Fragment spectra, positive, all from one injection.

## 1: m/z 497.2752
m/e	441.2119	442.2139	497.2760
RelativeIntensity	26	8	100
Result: Best ion formula, uncertain: C27H37N4O5+. A better scan would help confirm this. Estimated probability 0.70. Eluted at 348 s.
Peak assignments: 441.2119 C23H29N4O5+ (loss of C4H8); 497.2760 C27H37N4O5+ (precursor)

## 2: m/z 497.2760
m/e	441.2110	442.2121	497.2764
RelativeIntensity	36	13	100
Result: Best ion formula, uncertain: C27H37N4O5+. A better scan would help confirm this. Eluted at 351 s.

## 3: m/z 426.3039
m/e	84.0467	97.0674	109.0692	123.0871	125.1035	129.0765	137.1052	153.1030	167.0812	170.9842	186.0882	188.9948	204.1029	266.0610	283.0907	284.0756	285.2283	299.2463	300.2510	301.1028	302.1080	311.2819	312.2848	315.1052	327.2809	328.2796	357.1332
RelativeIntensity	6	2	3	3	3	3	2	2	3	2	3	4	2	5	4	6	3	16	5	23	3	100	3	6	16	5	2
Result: Formula candidates: C24H44NO3S+ (33% of fragment height). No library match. Eluted at 355 s.

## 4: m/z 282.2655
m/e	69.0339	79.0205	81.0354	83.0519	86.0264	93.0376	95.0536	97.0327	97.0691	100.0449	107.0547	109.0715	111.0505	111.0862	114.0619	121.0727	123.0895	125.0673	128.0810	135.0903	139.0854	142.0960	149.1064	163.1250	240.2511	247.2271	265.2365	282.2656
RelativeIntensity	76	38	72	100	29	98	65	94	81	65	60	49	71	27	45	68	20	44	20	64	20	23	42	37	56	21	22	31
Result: Precursor loses H2O + NH3 to 247.2271. Fragments with one fitting formula: 69.0339 C4H5O+. Formula: undetermined. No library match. Eluted at 361 s.

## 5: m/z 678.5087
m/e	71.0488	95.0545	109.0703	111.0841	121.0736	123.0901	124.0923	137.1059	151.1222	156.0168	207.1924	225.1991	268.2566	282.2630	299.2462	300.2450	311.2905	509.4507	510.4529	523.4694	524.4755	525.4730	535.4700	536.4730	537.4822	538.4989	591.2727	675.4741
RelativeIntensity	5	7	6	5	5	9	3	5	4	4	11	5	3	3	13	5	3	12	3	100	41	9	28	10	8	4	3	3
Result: Composition C36H73NO8P+; not identified further. Eluted at 398 s.

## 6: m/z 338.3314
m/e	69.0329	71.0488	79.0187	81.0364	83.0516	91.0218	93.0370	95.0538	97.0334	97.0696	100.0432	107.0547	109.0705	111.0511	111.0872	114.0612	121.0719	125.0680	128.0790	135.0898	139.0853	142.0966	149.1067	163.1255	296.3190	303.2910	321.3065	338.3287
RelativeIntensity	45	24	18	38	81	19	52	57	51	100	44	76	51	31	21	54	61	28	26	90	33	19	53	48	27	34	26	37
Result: Precursor loses C2H2O to 296.3190. Fragments with one fitting formula: 71.0488 C4H7O+. Formula: undetermined. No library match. Eluted at 408 s.

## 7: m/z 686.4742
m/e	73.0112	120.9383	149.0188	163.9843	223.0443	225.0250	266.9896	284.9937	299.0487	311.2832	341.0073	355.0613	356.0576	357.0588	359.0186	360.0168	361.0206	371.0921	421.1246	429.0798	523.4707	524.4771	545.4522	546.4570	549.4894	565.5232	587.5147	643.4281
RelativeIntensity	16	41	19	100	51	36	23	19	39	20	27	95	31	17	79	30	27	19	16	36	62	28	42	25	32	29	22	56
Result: Best ion formula, uncertain: C35H70NNaO8P+. This ion alone may not settle the call. Eluted at 414 s.

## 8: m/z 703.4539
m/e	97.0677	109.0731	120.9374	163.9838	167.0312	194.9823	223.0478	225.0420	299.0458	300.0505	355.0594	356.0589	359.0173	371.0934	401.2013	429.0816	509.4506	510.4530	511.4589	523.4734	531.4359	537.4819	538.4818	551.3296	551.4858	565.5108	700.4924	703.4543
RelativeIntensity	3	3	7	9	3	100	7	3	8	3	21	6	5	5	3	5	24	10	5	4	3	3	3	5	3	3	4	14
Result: Best ion formula, uncertain: C35H69NaO10P+. Eluted at 422 s.
Peak assignments: 523.4734 C33H63O4+; 703.4543 C35H69NaO10P+ (precursor)

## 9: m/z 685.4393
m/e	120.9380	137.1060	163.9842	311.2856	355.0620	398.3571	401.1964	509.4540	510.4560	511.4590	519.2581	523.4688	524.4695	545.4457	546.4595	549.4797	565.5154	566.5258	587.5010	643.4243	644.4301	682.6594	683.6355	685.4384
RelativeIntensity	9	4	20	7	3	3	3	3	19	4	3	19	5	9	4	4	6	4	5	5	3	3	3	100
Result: Best ion formula, uncertain: C42H63NaO4P+. This ion alone may not settle the call. Eluted at 424 s.

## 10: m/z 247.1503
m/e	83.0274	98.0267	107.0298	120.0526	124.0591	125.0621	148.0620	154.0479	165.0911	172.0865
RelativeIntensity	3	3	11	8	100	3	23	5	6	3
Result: Formula: undetermined. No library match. Eluted at 426 s.

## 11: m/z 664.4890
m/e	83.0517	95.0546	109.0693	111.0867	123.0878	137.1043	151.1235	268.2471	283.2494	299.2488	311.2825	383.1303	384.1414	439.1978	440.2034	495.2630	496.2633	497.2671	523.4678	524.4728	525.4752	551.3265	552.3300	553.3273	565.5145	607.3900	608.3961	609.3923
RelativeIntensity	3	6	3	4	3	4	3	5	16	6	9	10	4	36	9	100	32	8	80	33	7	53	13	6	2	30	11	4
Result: Best ion formula, uncertain: C35H71NO8P+. Much of the strong signal is not assigned to this ion. Eluted at 437 s.

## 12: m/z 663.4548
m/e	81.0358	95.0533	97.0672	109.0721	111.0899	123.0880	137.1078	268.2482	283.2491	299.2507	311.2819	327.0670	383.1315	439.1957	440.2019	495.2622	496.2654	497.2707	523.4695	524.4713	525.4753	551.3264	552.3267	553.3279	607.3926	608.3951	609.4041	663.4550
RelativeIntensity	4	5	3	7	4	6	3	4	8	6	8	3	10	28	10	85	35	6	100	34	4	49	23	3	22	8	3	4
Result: [M+H]+ of C42H63O4P; best candidate, uncertain: Tris(2,4-di-tert-butylphenyl)phosphate, CC(C)(C)c1ccc(OP(=O)(Oc2ccc(C(C)(C)C)cc2C(C)(C)C)Oc2ccc(C(C)(C)C)cc2C(C)(C)C)c(C(C)(C)C)c1. Much of the strong signal is not assigned to this ion. Eluted at 438 s.

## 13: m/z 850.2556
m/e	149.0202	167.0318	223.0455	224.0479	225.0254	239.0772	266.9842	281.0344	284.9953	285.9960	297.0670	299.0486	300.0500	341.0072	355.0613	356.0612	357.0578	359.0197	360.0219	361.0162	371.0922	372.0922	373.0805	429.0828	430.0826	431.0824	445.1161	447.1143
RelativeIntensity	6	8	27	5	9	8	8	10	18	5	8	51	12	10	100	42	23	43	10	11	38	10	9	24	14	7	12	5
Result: Best ion formula, uncertain: C42H44NO18+. This ion alone may not settle the call. Estimated probability 0.77. Eluted at 459 s.
Peak assignments: 223.0455 C7H11O8+; 281.0344 C5H13O13+; 284.9953 C6H7NO12+•; 356.0612 C14H14NO10+; 371.0922 C23H15O5+; 372.0922 C15H18NO10+; 429.0828 C21H17O10+; 430.0826 C13H20NO15+; 431.0824 C17H19O13+; 445.1161 C25H19NO7+•; 447.1143 C18H23O13+

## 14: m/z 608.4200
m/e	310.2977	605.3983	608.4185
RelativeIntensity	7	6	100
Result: Best ion formula, uncertain: C31H64NO6P2+. A better scan would help confirm this. Eluted at 477 s.

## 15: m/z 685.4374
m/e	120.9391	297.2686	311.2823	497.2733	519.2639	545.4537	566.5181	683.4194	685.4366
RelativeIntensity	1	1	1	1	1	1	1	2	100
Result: Composition C42H63NaO4P+; not identified further. This ion alone may not settle the call. Eluted at 493 s.

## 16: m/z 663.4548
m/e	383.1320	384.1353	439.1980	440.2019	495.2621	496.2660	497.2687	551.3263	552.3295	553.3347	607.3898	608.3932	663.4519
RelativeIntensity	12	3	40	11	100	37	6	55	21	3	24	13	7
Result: Composition C42H64O4P+; not identified further. A better scan would help confirm this. Eluted at 499 s.

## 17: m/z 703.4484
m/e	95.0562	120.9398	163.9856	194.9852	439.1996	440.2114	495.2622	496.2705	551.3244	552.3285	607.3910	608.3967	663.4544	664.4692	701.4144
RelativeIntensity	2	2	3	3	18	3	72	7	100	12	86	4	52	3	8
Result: Best ion formula, uncertain: C42H65NaO5P+. Estimated probability 0.87. Eluted at 507 s.
Peak assignments: 439.1996 C24H33NaO4P+; 495.2622 C28H41NaO4P+; 551.3244 C32H49NaO4P+; 607.3910 C38H56O4P+ (loss of C4H9NaO); 663.4544 C42H64O4P+ (loss of HNaO)

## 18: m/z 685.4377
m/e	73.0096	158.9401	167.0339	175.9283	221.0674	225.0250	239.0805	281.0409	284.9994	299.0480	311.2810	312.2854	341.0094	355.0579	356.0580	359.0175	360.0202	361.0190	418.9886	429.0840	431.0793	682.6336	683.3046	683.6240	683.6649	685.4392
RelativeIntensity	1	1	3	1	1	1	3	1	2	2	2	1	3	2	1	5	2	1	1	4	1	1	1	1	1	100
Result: Best ion formula, uncertain: C42H63NaO4P+. This ion alone may not settle the call. Eluted at 530 s.

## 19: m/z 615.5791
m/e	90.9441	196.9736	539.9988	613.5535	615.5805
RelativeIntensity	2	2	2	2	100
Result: Reads as inorganic or metal-containing ion. Estimated probability 0.65. Eluted at 532 s.

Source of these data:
Study organism: Skin microbe isolates
MS platform: impact HD
Material: culture extract of skin isolate
Extract: SPE HLB, 100% MeOH elution
Medium: TSB
Setting: human skin isolate
Data set: Human Skin Microbiome Isolates
Accession: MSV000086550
